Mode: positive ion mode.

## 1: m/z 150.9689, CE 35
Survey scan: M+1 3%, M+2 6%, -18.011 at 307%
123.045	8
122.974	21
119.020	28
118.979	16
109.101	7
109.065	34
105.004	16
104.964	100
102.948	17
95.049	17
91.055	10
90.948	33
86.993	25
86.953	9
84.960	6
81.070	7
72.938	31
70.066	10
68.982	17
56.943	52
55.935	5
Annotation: Reads as inorganic or metal-containing ion. Retention 8.8 min.

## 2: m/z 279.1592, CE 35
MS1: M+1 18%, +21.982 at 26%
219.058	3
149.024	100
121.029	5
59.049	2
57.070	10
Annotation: Likely Dibutyl phthalate, CCCCOC(=O)c1ccccc1C(=O)OCCCC or a close isomer (C16H22O4, [M+H]+). Likely class: Benzene and substituted derivatives. Retention 8.8 min.
Candidates for C16H22O4 [M+H]+, with the chance of each: 0.82 Dibutyl phthalate, CCCCOC(=O)c1ccccc1C(=O)OCCCC; 0.06 Diisobutyl phthalate, CC(C)COC(=O)c1ccccc1C(=O)OCC(C)C; 0.12 other

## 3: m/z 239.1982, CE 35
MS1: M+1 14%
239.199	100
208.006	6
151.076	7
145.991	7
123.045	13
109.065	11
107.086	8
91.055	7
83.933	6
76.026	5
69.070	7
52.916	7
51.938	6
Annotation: Best ion formula, uncertain: C13H28NaO2+. Retention 8.8 min.

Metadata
Source: Vibrio cholerae
Mass spectrometer: Thermo Fusion Orbitrap
Method: rp pos
Strain: N16961 background
Material: bacterial cells
Study: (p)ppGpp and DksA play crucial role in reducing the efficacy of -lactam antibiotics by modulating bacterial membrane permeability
